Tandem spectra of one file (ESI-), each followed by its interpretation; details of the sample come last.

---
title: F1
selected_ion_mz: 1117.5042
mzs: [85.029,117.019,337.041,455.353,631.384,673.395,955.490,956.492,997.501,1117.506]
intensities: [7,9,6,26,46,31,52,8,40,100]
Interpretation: Fragments with one fitting formula: 117.019 C4H5O4-, 85.029 C4H5O2-. No confident formula. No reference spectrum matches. Energy setting: 27.5.

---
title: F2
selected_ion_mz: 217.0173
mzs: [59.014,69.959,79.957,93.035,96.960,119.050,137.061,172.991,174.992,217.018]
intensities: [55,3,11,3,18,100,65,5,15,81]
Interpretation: Ion formula probably C8H9O5S-. Confidence 0.55. Energy setting: 27.5.
Chance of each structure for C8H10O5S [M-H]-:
  Tyrosol 4-sulfate, O=S(=O)(O)Oc1ccc(CCO)cc1, p=29%
  (5-ethyl-2-hydroxyphenyl)oxidanesulfonic acid, CCc1ccc(O)c(OS(=O)(=O)O)c1, p=4%
  not listed, p=67%
Fragment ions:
  217.018: C8H9O5S- precursor
  172.991: C6H5O4S- (C2H4O lost)
  137.061: C8H9O2- (SO3 lost)
  119.050: C8H7O- (H2O4S lost)
  96.960: HO4S-
  59.014: C2H3O2-

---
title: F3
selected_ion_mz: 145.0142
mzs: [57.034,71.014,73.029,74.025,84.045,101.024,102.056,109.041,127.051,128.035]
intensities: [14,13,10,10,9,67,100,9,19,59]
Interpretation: Composition C5H5O5-; not identified further. Some main peaks are unassigned, so the spectrum may be mixed. Energy setting: 27.5.

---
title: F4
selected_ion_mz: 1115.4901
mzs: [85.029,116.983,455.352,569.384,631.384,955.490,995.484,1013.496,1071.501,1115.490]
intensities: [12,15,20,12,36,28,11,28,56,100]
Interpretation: Ion formula probably C53H79O25-. Confidence 0.53. Energy setting: 27.5.
Fragment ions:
  1115.490: C53H79O25- precursor
  1071.501: C52H79O23- (CO2 lost)
  1013.496: C50H77O21-
  955.490: C48H75O19-
  116.983: C3HO5-
  85.029: C4H5O2-

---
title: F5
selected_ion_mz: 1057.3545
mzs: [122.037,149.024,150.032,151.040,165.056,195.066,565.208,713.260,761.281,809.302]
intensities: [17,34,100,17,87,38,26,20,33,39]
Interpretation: Fragments with one fitting formula: 151.040 C8H7O3-, 149.024 C8H5O3-. No confident formula. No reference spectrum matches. Energy setting: 27.5.

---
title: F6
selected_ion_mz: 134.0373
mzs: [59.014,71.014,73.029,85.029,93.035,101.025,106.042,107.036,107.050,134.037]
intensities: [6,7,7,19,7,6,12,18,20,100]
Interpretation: Mass differences fit CO to 106.042. Fragments with one fitting formula: 93.035 C6H5O-. No confident formula. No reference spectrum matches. Energy setting: 27.5.

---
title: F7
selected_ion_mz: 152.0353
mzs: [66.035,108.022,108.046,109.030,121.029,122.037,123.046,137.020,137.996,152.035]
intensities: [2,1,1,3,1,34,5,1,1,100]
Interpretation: Composition C7H6NO3-; not identified further. Energy setting: 27.5.

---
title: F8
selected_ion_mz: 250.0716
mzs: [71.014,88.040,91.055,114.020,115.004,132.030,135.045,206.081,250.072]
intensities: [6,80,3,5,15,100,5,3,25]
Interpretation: Likely Phenylacetylaspartic acid, O=C(O)CC(NC(=O)Cc1ccccc1)C(=O)O (C12H13NO5, [M-H]-). Class: Carboxylic acids and derivatives. Confidence 0.85. Energy setting: 27.5.
Chance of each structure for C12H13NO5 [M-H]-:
  Phenylacetylaspartic acid, O=C(O)CC(NC(=O)Cc1ccccc1)C(=O)O, p=85%
  not listed, p=15%
Fragment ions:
  250.072: C12H12NO5- precursor
  135.045: C8H7O2-
  132.030: C4H6NO4- (*NC(CC(=O)O)C(=O)O)
  115.004: C4H3O4- (*C(CC(=O)O)C(=O)O)
  114.020: C4H4NO3-
  88.040: C3H6NO2-
  71.014: C3H3O2-

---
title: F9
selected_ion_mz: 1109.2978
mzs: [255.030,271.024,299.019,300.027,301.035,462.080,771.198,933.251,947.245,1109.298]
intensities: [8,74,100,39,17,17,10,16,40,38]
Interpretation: Likely formula C49H58O29 ([M-H]-, ion C49H57O29-). Class: Flavonoids. Confidence 0.88. Energy setting: 27.5.
Fragment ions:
  1109.298: C49H57O29- precursor
  947.245: C43H47O24-
  771.198: C33H39O21-
  462.080: C21H18O12-•

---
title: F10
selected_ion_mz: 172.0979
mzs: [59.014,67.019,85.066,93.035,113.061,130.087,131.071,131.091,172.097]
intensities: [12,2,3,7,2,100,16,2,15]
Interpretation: Tentatively N-acetyl-l-leucine, CC(=O)NC(CC(C)C)C(=O)O or a related isomer (C8H15NO3, [M-H]-). Class: Carboxylic acids and derivatives. Confidence 0.50. Energy setting: 27.5.
Chance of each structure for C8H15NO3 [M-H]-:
  N-acetyl-l-leucine, CC(=O)NC(CC(C)C)C(=O)O, p=50%
  N-Acetyl-allo-isoleucine, CCC(C)C(NC(C)=O)C(=O)O, p=19%
  not listed, p=31%
Fragment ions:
  172.097: C8H14NO3- precursor
  131.071: C6H11O3- (C2H3N lost)
  130.087: C6H12NO2- (C2H2O lost)
  93.035: C6H5O- (C2H9NO2 lost)
  59.014: C2H3O2-

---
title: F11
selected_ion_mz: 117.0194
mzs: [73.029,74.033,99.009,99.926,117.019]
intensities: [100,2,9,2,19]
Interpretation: Likely Succinic acid, O=C(O)CCC(=O)O (C4H6O4, [M-H]-). Confidence 0.73. Energy setting: 27.5.
Chance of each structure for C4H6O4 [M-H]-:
  Succinic acid, O=C(O)CCC(=O)O, p=73%
  not listed, p=27%
Fragment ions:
  117.019: C4H5O4- precursor
  99.009: C4H3O3- (H2O lost)
  73.029: C3H5O2- (CO2 lost)

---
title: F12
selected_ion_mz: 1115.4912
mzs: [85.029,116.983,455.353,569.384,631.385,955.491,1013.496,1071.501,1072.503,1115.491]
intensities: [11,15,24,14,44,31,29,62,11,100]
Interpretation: Ion formula probably C53H79O25-. Confidence 0.53. Energy setting: 27.5.
Fragment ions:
  1115.491: C53H79O25- precursor
  1071.501: C52H79O23- (CO2 lost)
  1013.496: C50H77O21-
  955.491: C48H75O19-
  631.385: C36H55O9-
  455.353: C30H47O3-
  116.983: C3HO5-
  85.029: C4H5O2-

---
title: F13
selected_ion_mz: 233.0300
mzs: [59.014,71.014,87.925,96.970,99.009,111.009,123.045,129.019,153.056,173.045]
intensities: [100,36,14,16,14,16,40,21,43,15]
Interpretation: Likely formula C8H10O8 ([M-H]-, ion C8H9O8-). Confidence 0.80. Energy setting: 27.5.
Fragment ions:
  129.019: C5H5O4-
  111.009: C5H3O3-
  99.009: C4H3O3-
  71.014: C3H3O2-
  59.014: C2H3O2-

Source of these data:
Source given for the study: Bassia scoparia
Instrument: Q Exactive
Dataset: Reference metabolome of Bassia scoparia, several tissues, redundant spectra removed
